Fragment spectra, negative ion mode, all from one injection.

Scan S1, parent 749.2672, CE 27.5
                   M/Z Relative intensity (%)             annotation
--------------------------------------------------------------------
               59.0138                      8              C2H3O2-
               71.0139                      4
               99.0086                      2
              107.0503                      3
              133.0297                     18              C8H5O2-
              134.0377                     10             C8H6O2-•
              135.0453                    100              C8H7O2-
              136.0486                      4
              161.0246                     40              C9H5O3-
              179.0351                     62              C9H7O4-
              207.1395                      2
              663.2643                      3
              705.2767                     42 C35H45O15- loss of CO2
              706.2804                      5
Interpretation: Ion C36H45O17-, likely [M-H]- of C36H46O17; structure open. Estimated probability 0.84.

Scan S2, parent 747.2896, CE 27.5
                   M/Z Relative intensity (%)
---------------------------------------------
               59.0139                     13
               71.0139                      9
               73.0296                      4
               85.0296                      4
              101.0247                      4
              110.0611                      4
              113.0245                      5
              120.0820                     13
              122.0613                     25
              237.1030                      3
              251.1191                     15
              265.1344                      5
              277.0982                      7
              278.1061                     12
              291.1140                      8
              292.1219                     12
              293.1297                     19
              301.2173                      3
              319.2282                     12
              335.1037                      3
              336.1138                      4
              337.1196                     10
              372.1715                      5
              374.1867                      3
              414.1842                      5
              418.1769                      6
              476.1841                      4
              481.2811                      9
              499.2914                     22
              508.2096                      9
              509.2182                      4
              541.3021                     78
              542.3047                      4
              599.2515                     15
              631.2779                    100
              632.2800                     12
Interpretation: Small ions: 122.0613 C7H8NO-, 120.0820 C8H10N-, 113.0245 C5H5O3-, 71.0139 C3H3O2-, 59.0139 C2H3O2-. Formula: undetermined. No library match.

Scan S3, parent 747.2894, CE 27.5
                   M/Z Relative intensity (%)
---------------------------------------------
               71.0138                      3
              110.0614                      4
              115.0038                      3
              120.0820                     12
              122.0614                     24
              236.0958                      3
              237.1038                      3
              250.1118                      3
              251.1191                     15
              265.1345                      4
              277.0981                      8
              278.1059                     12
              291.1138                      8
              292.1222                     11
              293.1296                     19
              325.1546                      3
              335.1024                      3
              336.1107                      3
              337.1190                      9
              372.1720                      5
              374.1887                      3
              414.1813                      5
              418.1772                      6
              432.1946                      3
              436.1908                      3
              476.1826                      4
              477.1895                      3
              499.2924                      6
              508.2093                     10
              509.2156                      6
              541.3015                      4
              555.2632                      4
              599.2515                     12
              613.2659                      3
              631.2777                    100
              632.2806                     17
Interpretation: Small ions: 122.0614 C7H8NO-, 120.0820 C8H10N-. Formula: undetermined. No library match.

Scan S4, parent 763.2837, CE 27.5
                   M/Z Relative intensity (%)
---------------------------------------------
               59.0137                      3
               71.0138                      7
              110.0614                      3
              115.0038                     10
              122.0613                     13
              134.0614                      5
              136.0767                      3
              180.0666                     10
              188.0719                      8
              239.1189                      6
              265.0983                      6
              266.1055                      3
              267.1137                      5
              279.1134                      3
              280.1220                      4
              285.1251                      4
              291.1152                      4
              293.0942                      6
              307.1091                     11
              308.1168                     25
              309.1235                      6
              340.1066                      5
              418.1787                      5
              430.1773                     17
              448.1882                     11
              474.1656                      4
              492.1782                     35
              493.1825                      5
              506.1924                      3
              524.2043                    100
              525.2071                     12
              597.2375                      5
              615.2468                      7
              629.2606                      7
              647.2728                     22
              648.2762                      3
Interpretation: Small ions: 122.0613 C7H8NO-, 115.0038 C4H3O4-, 71.0138 C3H3O2-. Formula: undetermined. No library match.

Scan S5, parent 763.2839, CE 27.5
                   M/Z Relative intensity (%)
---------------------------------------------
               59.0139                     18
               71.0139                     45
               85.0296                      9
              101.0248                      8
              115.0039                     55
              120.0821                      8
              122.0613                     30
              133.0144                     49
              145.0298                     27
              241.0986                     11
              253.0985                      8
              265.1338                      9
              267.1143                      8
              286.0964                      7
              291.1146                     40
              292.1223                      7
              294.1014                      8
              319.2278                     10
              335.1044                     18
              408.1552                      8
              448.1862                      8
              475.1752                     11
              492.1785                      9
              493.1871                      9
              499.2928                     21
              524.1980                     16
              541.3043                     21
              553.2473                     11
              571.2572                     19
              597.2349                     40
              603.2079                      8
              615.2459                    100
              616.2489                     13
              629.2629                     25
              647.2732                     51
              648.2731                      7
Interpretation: Small ions: 122.0613 C7H8NO-, 120.0821 C8H10N-, 115.0039 C4H3O4-, 101.0248 C4H5O3-, 85.0296 C4H5O2-, 71.0139 C3H3O2-, 59.0139 C2H3O2-. Formula: undetermined. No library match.

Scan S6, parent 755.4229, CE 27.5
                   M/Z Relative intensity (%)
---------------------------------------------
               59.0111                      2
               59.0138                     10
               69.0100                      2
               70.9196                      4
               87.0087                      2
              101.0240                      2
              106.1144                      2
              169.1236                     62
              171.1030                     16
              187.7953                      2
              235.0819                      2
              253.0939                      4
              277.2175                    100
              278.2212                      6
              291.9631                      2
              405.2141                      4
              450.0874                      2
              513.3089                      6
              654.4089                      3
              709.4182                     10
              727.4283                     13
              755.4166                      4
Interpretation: Neutral losses: CO to 727.4283, CH2O2 to 709.4182. Small ions: 171.1030 C9H15O3-, 169.1236 C10H17O2-, 59.0138 C2H3O2-. Formula: undetermined. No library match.

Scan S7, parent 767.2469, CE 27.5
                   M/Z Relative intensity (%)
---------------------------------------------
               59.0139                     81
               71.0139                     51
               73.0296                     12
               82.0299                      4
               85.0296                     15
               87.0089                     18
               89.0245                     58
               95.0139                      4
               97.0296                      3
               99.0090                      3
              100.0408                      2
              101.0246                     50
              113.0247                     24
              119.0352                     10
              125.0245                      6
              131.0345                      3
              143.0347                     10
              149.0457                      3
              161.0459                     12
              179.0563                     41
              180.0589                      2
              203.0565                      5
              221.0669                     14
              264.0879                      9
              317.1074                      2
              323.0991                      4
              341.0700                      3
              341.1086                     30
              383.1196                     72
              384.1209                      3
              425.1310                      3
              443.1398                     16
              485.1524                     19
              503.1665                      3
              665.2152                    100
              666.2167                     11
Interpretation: The ion at 383.1196 would be the monomer if this is a proton-bound dimer. Small ions: 161.0459 C6H9O5-, 125.0245 C6H5O3-, 119.0352 C4H7O4-, 113.0247 C5H5O3-, 101.0246 C4H5O3-, 89.0245 C3H5O3-, 87.0089 C3H3O3-, 85.0296 C4H5O2-, 73.0296 C3H5O2-, 71.0139 C3H3O2-, 59.0139 C2H3O2-. Commonly read as 113.0247 (hexuronic acid or hexose fragment), 89.0245 (lactate), though other structures fit. Formula: undetermined. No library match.

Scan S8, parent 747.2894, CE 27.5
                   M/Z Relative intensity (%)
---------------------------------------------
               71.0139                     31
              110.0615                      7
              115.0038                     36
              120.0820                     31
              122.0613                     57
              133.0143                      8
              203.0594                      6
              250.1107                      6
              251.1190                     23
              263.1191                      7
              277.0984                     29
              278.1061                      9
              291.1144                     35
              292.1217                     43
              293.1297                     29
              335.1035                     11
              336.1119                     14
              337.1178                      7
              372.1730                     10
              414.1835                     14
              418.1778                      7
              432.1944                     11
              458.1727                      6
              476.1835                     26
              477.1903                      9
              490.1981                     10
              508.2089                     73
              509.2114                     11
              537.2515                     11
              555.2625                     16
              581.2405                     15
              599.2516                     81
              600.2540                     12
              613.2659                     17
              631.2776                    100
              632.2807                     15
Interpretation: Small ions: 122.0613 C7H8NO-, 120.0820 C8H10N-, 115.0038 C4H3O4-, 110.0615 C6H8NO-, 71.0139 C3H3O2-. Formula: undetermined. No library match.

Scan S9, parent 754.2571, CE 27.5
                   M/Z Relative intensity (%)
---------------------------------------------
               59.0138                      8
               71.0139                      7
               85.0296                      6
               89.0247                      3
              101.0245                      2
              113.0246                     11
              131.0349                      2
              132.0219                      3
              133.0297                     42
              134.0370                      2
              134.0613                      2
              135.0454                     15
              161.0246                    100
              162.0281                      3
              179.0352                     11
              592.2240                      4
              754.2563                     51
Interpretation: Tentative formulas, best first: C34H44NO18- (92% of fragment height). Top candidate: [M-H]- of C34H45NO18. Under C34H44NO18-: assigned ions: 592.2240 C25H38NO15-, 179.0352 C9H7O4-, 161.0246 C9H5O3-, 135.0454 C8H7O2-, 133.0297 C8H5O2-, 113.0246 C5H5O3-, 85.0296 C4H5O2-, 71.0139 C3H3O2-, 59.0138 C2H3O2-. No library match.

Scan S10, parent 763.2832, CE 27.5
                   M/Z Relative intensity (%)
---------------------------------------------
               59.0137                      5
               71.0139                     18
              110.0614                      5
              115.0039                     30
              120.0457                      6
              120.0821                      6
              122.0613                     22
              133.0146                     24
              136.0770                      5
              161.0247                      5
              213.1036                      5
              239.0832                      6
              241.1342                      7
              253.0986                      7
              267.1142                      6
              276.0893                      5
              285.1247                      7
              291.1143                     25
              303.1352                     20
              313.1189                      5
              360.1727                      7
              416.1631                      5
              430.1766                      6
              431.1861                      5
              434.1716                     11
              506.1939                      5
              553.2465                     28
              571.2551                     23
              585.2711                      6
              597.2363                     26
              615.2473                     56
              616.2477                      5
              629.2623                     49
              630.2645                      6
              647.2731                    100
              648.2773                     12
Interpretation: Small ions: 136.0770 C8H10NO-, 122.0613 C7H8NO-, 120.0821 C8H10N-, 115.0039 C4H3O4-, 71.0139 C3H3O2-, 59.0137 C2H3O2-. Formula: undetermined. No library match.

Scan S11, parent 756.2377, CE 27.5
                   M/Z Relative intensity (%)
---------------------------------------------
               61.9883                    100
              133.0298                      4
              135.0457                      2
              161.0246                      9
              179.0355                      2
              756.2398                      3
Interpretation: Tentative formulas, best first: C33H42NO19- (95% of fragment height). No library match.

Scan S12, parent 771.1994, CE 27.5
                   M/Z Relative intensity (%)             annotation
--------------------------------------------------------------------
              107.0139                      2
              151.0038                      8
              178.9992                      2
              199.0404                      3
              227.0356                      3
              243.0296                      4             C13H7O5-
              255.0302                      5
              271.0249                     63
              272.0295                      3
              299.0198                    100
              300.0272                     29            C15H8O7-•
              301.0354                     39             C15H9O7-
              462.0801                     13          C21H18O12-•
              463.0875                      5           C21H19O12-
              609.1457                     35           C27H29O16-
              771.1987                     56 C33H39O21- precursor
Interpretation: [M-H]- of C33H40O21; a weak lead is Quercetin 3-galactoside-7-neohesperidoside, CC1OC(OC2C(Oc3cc(O)c4c(=O)c(OC5OC(CO)C(O)C(O)C5O)c(-c5ccc(O)c(O)c5)oc4c3)OC(CO)C(O)C2O)C(O)C(O)C1O or something close to it. Likely class: Flavonoids. Estimated probability 0.53.
Candidates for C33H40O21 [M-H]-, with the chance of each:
CC1OC(Oc2c(-c3ccc(O)c(O)c3)oc3cc(OC4OC(CO)C(O)C(O)C4O)cc(O)c3c2=O)C(OC2OC(CO)C(O)C(O)C2O)C(O)C1O, p=20%
CC1OC(OC2C(Oc3c(-c4ccc(O)c(O)c4)oc4cc(OC5OC(CO)C(O)C(O)C5O)cc(O)c4c3=O)OC(CO)C(O)C2O)C(O)C(O)C1O, p=15%
Quercetin 3-galactoside-7-neohesperidoside, CC1OC(OC2C(Oc3cc(O)c4c(=O)c(OC5OC(CO)C(O)C(O)C5O)c(-c5ccc(O)c(O)c5)oc4c3)OC(CO)C(O)C2O)C(O)C(O)C1O, p=13%
quercetin 3-rutinoside-7-galactoside, CC1OC(OCC2OC(Oc3c(-c4ccc(O)c(O)c4)oc4cc(OC5OC(CO)C(O)C(O)C5O)cc(O)c4c3=O)C(O)C(O)C2O)C(O)C(O)C1O, p=12%
something else, p=40%

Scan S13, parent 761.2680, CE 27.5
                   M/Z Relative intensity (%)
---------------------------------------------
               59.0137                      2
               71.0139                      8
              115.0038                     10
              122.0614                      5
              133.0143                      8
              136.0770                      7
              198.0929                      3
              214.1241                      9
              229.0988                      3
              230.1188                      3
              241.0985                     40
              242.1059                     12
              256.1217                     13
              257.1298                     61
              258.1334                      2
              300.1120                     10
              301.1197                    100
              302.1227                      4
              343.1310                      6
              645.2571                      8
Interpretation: Small ions: 136.0770 C8H10NO-, 115.0038 C4H3O4-, 71.0139 C3H3O2-. Formula: undetermined. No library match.

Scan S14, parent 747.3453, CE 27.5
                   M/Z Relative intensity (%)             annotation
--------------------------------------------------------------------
               59.0139                     18              C2H3O2-
               71.0139                      8              C3H3O2-
               85.0294                      2
               89.0245                      7              C3H5O3-
              101.0246                      5              C4H5O3-
              113.0246                      4
              119.0352                      2
              319.2278                      8            C20H31O3-
              499.2917                    100            C26H43O9-
              500.2951                      9
              541.3024                      2
Interpretation: Tentative composition C35H55O17-. Estimated probability 0.80.

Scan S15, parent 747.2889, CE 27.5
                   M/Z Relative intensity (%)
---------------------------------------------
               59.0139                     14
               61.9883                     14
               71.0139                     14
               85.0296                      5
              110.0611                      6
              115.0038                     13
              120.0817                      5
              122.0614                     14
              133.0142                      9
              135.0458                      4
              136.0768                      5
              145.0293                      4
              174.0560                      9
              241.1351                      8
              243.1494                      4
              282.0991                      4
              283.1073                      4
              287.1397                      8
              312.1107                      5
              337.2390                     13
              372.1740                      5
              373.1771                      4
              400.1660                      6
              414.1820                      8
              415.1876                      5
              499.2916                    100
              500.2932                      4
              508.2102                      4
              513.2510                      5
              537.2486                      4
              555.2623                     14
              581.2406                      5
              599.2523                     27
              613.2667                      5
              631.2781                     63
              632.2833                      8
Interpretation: Small ions: 122.0614 C7H8NO-, 115.0038 C4H3O4-, 110.0611 C6H8NO-, 85.0296 C4H5O2-, 71.0139 C3H3O2-, 59.0139 C2H3O2-. Tentative formulas, best first: C38H43N4O12- (93% of fragment height). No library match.

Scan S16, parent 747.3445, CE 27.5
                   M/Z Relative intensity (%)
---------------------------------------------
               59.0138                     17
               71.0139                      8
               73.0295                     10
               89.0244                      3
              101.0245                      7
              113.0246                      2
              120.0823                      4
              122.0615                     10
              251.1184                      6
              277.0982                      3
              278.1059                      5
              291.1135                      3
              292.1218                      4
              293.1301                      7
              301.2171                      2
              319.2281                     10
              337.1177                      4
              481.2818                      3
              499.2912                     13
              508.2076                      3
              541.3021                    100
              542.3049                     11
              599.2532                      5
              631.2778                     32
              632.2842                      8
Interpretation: Small ions: 122.0615 C7H8NO-, 101.0245 C4H5O3-, 73.0295 C3H5O2-, 71.0139 C3H3O2-, 59.0138 C2H3O2-. Formula: undetermined. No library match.

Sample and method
Organism listed for the study: Leonurus japonicus
MS platform: Q Exactive
Study: Reference metabolome of Leonurus japonicus, several tissues, redundant spectra removed
